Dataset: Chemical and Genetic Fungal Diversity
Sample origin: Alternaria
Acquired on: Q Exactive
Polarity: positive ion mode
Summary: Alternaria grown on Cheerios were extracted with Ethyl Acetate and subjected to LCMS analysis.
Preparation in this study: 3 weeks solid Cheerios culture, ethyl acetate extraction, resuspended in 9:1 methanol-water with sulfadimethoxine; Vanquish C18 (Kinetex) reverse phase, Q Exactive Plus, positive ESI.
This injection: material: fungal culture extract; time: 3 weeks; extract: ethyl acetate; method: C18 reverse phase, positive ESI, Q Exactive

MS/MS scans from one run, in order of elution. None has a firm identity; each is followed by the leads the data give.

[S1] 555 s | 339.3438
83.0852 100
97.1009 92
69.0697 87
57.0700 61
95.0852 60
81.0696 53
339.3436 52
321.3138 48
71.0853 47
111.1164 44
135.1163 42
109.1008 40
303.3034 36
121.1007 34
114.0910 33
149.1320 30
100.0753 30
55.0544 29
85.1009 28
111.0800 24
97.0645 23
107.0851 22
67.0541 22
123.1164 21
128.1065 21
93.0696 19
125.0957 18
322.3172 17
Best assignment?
C22H44NO+; most likely C22H43NO as [M+H]+. No structure assigned. The selected precursor is its M+1 isotope peak.

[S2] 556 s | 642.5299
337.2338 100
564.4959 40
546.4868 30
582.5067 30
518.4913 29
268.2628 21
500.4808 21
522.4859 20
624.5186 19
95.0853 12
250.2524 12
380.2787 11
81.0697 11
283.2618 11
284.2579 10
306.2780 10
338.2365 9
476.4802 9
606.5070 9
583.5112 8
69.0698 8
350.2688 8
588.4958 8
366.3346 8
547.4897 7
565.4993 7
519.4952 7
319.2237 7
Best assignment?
Tentative composition C37H72NO7+.
Assigned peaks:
- 69.0698 C5H9+
- 81.0697 C6H9+
- 95.0853 C7H11+
- 250.2524 C17H32N+
- 268.2628 C17H34NO+
- 283.2618 C18H35O2+
- 284.2579 C17H34NO2+
- 306.2780 C20H36NO+
- 350.2688 C21H36NO3+
- 366.3346 C23H44NO2+
- 476.4802 C32H62NO+
- 500.4808 C34H62NO+
- 518.4913 C34H64NO2+
- 522.4859 C33H64NO3+
- 546.4868 C35H64NO3+ loss of C2H8O4
- 564.4959 C35H66NO4+ loss of C2H6O3
- 582.5067 C35H68NO5+ loss of C2H4O2
- 588.4958 C37H66NO4+ loss of 3 H2O
- 606.5070 C37H68NO5+ loss of 2 H2O
- 624.5186 C37H70NO6+ loss of H2O

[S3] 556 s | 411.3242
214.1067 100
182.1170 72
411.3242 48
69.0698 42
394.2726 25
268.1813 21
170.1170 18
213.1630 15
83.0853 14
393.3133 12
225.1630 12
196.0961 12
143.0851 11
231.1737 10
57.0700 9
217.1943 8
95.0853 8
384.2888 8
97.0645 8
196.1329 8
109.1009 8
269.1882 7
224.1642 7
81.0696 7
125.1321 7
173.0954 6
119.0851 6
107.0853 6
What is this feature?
Composition C28H43O2+; not identified further. This scan alone may not settle the call. Much of the strong signal is not assigned to this ion.

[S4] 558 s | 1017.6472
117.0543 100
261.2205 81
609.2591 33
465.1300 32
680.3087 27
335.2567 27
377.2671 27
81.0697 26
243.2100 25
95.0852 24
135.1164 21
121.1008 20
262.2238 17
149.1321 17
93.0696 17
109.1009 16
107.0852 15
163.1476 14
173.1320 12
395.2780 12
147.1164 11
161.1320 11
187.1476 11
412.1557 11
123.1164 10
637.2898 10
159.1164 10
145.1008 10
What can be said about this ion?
Low-mass fragments fit 173.1320 C13H17+, 163.1476 C12H19+, 161.1320 C12H17+, 159.1164 C12H15+, 149.1321 C11H17+, 147.1164 C11H15+, 145.1008 C11H13+, 135.1164 C10H15+, 123.1164 C9H15+, 117.0543 C5H9O3+, 109.1009 C8H13+, 107.0852 C8H11+, 95.0852 C7H11+, 93.0696 C7H9+, 81.0697 C6H9+. No formula scored well. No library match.

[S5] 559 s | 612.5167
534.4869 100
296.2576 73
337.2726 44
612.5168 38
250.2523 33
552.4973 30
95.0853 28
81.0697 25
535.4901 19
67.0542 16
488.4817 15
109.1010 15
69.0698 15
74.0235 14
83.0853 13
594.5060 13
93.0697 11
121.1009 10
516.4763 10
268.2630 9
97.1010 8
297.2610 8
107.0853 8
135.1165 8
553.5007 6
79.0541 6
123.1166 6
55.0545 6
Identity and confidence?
Tentative composition C36H70NO6+. This scan alone may not settle the call.
Assigned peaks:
- 55.0545 C4H7+
- 67.0542 C5H7+
- 69.0698 C5H9+
- 79.0541 C6H7+
- 81.0697 C6H9+
- 83.0853 C6H11+
- 93.0697 C7H9+
- 95.0853 C7H11+
- 97.1010 C7H13+
- 107.0853 C8H11+
- 109.1010 C8H13+
- 123.1166 C9H15+
- 135.1165 C10H15+
- 250.2523 C17H32N+
- 268.2630 C17H34NO+
- 296.2576 C18H34NO2+
- 337.2726 C21H37O3+
- 488.4817 C33H62NO+
- 516.4763 C34H62NO2+ loss of C2H8O4
- 534.4869 C34H64NO3+ loss of C2H6O3
- 552.4973 C34H66NO4+ loss of C2H4O2
- 594.5060 C36H68NO5+ loss of H2O
- 612.5168 C36H70NO6+ precursor

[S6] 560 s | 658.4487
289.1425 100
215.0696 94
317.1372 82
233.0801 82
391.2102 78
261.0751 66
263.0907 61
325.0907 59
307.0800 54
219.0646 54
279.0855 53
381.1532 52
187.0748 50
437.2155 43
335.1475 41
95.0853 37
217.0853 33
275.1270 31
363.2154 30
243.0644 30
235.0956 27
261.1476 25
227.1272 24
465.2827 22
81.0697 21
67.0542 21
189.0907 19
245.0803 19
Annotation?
Low-mass fragments fit 95.0853 C7H11+, 81.0697 C6H9+, 67.0542 C5H7+. No formula scored well. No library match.

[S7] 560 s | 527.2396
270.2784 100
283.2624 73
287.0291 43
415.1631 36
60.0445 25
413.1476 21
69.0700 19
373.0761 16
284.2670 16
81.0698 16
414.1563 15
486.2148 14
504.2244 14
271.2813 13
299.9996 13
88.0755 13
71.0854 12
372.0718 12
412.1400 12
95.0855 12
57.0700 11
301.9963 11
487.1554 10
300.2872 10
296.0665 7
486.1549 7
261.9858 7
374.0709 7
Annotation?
Low-mass fragments fit 95.0855 C7H11+, 88.0755 C4H10NO+, 81.0698 C6H9+, 71.0854 C5H11+, 69.0700 C5H9+, 60.0445 C2H6NO+, 57.0700 C4H9+. No formula scored well. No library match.

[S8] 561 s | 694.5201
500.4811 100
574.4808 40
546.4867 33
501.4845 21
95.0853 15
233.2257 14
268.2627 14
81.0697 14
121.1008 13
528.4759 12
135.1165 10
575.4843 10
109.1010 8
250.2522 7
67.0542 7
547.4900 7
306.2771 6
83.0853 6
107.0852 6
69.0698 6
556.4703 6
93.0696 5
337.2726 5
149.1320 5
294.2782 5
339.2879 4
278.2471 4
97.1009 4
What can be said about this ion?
A weak lead: HexCer 34:4;O2, C40H71NO8, [M+H]+. This scan alone may not settle the call.
Assigned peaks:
- 67.0542 C5H7+
- 69.0698 C5H9+
- 81.0697 C6H9+
- 83.0853 C6H11+
- 93.0696 C7H9+
- 95.0853 C7H11+
- 107.0852 C8H11+
- 109.1010 C8H13+
- 135.1165 C10H15+
- 149.1320 C11H17+
- 233.2257 C17H29+
- 250.2522 C17H32N+
- 268.2627 C17H34NO+
- 278.2471 C18H32NO+
- 294.2782 C19H36NO+
- 337.2726 C21H37O3+
- 339.2879 C21H39O3+
- 500.4811 C34H62NO+
- 528.4759 C35H62NO2+
- 546.4867 C35H64NO3+
- 556.4703 C36H62NO3+
- 574.4808 C36H64NO4+
